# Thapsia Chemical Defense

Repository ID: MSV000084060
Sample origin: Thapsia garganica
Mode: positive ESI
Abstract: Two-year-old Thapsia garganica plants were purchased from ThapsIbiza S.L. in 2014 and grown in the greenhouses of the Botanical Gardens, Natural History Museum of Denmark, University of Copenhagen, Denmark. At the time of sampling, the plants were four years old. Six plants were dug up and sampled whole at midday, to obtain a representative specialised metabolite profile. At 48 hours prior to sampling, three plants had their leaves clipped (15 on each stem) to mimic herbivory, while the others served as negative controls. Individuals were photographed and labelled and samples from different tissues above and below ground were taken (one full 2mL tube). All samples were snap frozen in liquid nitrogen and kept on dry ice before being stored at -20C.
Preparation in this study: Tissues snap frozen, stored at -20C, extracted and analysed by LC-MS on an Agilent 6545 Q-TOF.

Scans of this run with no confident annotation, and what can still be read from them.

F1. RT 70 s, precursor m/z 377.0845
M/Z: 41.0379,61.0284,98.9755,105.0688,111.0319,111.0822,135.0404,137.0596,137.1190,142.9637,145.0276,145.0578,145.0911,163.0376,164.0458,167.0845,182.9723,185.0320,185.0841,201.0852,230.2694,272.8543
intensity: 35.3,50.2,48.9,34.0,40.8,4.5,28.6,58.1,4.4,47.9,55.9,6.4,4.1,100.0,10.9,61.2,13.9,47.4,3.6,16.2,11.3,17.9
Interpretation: [M+Na]+ of C16H18O9; a weak lead is Chlorogenic Acid, O=C(C=Cc1ccc(O)c(O)c1)OC1CC(O)(C(=O)O)CC(O)C1O or something close to it. This scan alone may not settle the call.
Possible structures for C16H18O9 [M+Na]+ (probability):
  Chlorogenic Acid, O=C(C=Cc1ccc(O)c(O)c1)OC1CC(O)(C(=O)O)CC(O)C1O (0.10)
  O=C(C=Cc1ccc(O)c(O)c1)OC1CC(O)CC(O)(C(=O)O)C1O (0.04)
  1-Caffeoylquinic acid, O=C(C=Cc1ccc(O)c(O)c1)OC1(C(=O)O)CC(O)C(O)C(O)C1 (0.03)
  not listed (0.83)
Annotated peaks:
  41.0379 = C3H5+
  61.0284 = C2H5O2+
  105.0688 = C8H9+
  135.0404 = C6H8NaO2+
  137.0596 = C8H9O2+
  145.0276 = C9H5O2+
  163.0376 = C9H7O3+
  164.0458 = C9H8O3+•
  167.0845 = C13H11+

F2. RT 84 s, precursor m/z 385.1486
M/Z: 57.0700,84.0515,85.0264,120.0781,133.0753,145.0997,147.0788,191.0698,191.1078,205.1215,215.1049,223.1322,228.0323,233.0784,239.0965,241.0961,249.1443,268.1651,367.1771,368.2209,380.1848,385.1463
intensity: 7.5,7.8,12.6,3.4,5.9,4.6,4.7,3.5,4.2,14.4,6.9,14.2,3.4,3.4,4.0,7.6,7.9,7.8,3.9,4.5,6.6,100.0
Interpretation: Ion formula probably C16H26NaO9+. Another ion of the same compound would help confirm this.
Annotated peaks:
  57.0700 = C4H9+
  85.0264 = C2H6NaO2+
  145.0997 = C11H13+
  147.0788 = C8H12NaO+
  191.0698 = C11H11O3+
  205.1215 = C13H17O2+
  223.1322 = C13H19O3+
  233.0784 = C11H14NaO4+
  249.1443 = C13H22NaO3+
  385.1463 = precursor

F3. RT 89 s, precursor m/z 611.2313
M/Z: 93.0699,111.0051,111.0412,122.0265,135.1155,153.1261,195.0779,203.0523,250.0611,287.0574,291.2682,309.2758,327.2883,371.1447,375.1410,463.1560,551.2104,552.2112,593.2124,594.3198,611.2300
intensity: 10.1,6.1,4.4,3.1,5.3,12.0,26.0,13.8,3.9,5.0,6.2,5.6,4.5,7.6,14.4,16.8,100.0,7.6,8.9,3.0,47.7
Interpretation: Precursor loses C2H4O2 to 551.2104. Fragments with one fitting formula: 93.0699 C7H9+.

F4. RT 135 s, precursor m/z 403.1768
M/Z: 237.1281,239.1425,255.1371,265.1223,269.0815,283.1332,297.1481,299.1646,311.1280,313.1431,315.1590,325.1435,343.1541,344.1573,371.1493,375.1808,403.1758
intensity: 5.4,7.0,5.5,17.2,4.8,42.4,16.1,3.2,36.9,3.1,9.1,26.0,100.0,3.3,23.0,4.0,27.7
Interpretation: Ion formula probably C22H27O7+.
Possible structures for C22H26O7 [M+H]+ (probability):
  C=C1CC23CC1CCC2C12OC(=O)C(C)(C4OC4C1OC(C)=O)C2C3C(=O)OC (0.20)
  COC(=O)C1C2C3(CCC(OC(C)=O)C2(C)C(=O)O3)C2CCC3=C(C)C(=O)C12C3 (0.09)
  C=C1CC23CC1(OC(C)=O)CCC2C12CCC(=O)C(C)(C(=O)O1)C2C3C(=O)OC (0.04)
  not listed (0.67)
Annotated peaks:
  237.1281 = C17H17O+
  239.1425 = C17H19O+
  255.1371 = C17H19O2+
  265.1223 = C18H17O2+
  269.0815 = C16H13O4+
  283.1332 = C18H19O3+
  297.1481 = C19H21O3+
  311.1280 = C19H19O4+ (loss of C3H8O3)
  315.1590 = C19H23O4+ (loss of C3H4O3)
  325.1435 = C20H21O4+ (loss of C2H6O3)
  343.1541 = C20H23O5+ (loss of C2H4O2)
  371.1493 = C21H23O6+ (loss of CH4O)
  403.1758 = precursor

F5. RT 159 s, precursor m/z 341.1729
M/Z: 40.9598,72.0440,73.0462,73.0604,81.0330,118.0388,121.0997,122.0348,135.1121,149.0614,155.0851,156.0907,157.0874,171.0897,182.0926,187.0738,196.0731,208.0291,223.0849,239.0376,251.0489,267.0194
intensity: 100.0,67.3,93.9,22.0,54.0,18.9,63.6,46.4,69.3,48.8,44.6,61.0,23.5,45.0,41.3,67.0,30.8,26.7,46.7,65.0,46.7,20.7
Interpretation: Fragments with one fitting formula: 155.0851 C12H11+, 135.1121 C5H15N2O2+, 72.0440 C3H6NO+.

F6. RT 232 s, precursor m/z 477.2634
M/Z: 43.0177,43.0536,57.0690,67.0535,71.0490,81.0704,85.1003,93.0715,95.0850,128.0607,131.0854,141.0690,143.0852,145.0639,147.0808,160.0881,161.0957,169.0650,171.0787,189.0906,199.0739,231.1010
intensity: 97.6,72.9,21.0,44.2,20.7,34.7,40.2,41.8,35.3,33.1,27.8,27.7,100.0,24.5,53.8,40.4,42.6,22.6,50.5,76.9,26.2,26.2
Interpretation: Formula candidates: C30H37O5+, score 0.60. Under C30H37O5+: fragment formulas: 231.1010 C14H15O3+, 199.0739 C13H11O2+, 189.0906 C12H13O2+, 171.0787 C12H11O+, 169.0650 C12H9O+, 161.0957 C11H13O+, 147.0808 C10H11O+, 145.0639 C10H9O+, 143.0852 C11H11+, 141.0690 C11H9+, 131.0854 C10H11+, 95.0850 C7H11+, 85.1003 C6H13+, 81.0704 C6H9+, 71.0490 C4H7O+, 67.0535 C5H7+, 57.0690 C4H9+, 43.0536 C3H7+, 43.0177 C2H3O+.

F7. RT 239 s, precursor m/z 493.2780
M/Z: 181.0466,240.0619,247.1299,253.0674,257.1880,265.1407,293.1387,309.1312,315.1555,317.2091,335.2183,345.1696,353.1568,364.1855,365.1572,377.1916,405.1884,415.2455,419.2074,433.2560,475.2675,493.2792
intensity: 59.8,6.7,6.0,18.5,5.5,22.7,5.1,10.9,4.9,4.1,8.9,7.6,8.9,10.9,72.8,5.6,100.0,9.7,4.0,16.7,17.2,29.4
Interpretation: Precursor loses H2O to 475.2675, C2H4O2 to 433.2560. Formula candidates: C25H42NaO8+, score 0.12.

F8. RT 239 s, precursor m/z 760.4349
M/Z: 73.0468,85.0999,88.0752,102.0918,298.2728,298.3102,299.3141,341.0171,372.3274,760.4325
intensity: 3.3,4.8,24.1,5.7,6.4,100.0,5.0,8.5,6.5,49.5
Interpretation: Fragments with one fitting formula: 102.0918 C5H12NO+, 88.0752 C4H10NO+.

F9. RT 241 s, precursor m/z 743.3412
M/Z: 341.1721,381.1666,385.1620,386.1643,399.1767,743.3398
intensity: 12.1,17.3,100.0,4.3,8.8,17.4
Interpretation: Formula candidates: C43H51O11+, score 0.17.

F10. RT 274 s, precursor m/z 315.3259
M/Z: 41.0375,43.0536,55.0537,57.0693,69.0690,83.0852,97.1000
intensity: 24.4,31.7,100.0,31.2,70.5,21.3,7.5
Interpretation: Formula candidates: C20H43O2+, score 0.85. If right, neutral C20H42O2, [M+H]+. Under C20H43O2+: main product ions: 97.1000 C7H13+, 83.0852 C6H11+, 69.0690 C5H9+, 57.0693 C4H9+, 55.0537 C4H7+, 43.0536 C3H7+, 41.0375 C3H5+.

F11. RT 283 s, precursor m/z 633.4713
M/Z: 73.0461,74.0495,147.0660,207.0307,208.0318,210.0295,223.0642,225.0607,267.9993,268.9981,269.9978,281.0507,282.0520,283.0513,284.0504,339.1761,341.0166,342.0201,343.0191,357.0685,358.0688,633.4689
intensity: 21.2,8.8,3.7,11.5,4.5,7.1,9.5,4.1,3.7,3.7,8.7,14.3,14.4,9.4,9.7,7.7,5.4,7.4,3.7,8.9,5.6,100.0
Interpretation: Unknown.

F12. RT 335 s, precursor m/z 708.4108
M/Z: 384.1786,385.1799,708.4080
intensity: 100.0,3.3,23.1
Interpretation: Formula candidates: C41H58NO9+, score 0.09.

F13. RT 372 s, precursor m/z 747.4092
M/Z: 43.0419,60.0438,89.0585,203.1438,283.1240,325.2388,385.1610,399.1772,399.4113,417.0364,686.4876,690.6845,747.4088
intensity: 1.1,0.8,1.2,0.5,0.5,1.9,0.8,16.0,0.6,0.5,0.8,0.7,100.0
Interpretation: Fragments with one fitting formula: 89.0585 C4H9O2+, 60.0438 C2H6NO+.

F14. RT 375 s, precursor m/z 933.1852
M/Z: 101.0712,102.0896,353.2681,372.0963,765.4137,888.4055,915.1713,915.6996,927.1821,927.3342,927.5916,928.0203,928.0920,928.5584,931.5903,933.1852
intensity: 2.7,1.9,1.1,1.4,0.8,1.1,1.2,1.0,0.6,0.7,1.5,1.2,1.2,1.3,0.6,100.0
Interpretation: Precursor loses H2O to 915.1713. Fragments with one fitting formula: 101.0712 C4H9N2O+.

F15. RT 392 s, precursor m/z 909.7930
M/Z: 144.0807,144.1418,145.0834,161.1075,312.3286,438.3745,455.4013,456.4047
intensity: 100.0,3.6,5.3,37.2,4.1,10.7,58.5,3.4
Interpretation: [2M+H]+ of C30H50N2O; probably tryptamine-C20:0, CCCCCCCCCCCCCCCCCCCC(=O)NCCc1c[nH]c2ccccc12 or a near isomer. Likely class: Indoles and derivatives. Another ion of the same compound would help confirm this.
Annotated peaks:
  144.0807 = C10H10N+
  161.1075 = C10H13N2+
  438.3745 = C30H48NO+
  455.4013 = C30H51N2O+

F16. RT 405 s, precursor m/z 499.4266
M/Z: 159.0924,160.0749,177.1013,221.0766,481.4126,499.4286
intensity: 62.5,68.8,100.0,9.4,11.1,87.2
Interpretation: [M+H]+ of C32H54N2O2; probably N-behenoyl-5-hydroxytryptamide, CCCCCCCCCCCCCCCCCCCCCC(=O)NCCc1c[nH]c2ccc(O)cc12 or a near isomer. Likely class: Indoles and derivatives.
Possible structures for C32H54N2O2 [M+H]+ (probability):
  N-behenoyl-5-hydroxytryptamide, CCCCCCCCCCCCCCCCCCCCCC(=O)NCCc1c[nH]c2ccc(O)cc12 (0.74)
  not listed (0.26)
Annotated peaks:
  159.0924 = C10H11N2+
  160.0749 = C10H10NO+
  177.1013 = C10H13N2O+
  481.4126 = C32H53N2O+ (loss of H2O)
  499.4286 = precursor

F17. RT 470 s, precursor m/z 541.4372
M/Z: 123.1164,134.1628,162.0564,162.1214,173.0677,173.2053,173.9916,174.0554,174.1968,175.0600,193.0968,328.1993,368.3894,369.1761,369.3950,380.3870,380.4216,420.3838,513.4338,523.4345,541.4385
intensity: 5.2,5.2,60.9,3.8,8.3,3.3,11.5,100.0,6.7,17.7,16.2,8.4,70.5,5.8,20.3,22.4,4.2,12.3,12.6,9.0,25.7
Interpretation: Fragments with one fitting formula: 174.1968 C9H24N3+, 123.1164 C9H15+.

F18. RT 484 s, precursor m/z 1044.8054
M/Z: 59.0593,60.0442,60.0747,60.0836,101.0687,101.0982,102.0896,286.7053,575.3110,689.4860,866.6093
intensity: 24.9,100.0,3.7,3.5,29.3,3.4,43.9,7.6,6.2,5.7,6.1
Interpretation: Fragments with one fitting formula: 60.0442 C2H6NO+, 59.0593 C2H7N2+.

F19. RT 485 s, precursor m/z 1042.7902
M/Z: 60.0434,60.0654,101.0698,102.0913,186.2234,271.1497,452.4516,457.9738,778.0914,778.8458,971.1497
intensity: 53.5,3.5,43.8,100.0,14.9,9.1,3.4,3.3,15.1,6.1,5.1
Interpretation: Fragments with one fitting formula: 101.0698 C4H9N2O+, 60.0434 C2H6NO+.

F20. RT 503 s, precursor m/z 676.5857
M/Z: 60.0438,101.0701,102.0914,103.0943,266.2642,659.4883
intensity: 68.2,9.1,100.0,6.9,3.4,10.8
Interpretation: Fragments with one fitting formula: 60.0438 C2H6NO+. Formula candidates: C42H78NO5+, score 0.64.

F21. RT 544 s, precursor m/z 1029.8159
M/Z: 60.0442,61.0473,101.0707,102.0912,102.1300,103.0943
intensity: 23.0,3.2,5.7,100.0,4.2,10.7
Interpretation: Fragments with one fitting formula: 101.0707 C4H9N2O+, 60.0442 C2H6NO+.

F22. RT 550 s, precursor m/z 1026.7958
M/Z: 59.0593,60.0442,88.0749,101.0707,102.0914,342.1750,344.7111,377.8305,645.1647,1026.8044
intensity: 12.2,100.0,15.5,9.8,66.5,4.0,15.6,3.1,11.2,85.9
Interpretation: Fragments with one fitting formula: 101.0707 C4H9N2O+, 88.0749 C4H10NO+, 60.0442 C2H6NO+, 59.0593 C2H7N2+.

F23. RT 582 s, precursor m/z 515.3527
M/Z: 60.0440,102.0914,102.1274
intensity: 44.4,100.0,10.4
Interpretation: Fragments with one fitting formula: 102.1274 C6H16N+, 60.0440 C2H6NO+. Formula candidates: C27H51N2O5S+, score 0.14.

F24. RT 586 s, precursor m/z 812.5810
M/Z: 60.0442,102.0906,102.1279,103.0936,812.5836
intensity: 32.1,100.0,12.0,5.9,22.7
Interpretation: Fragments with one fitting formula: 102.1279 C6H16N+, 60.0442 C2H6NO+.
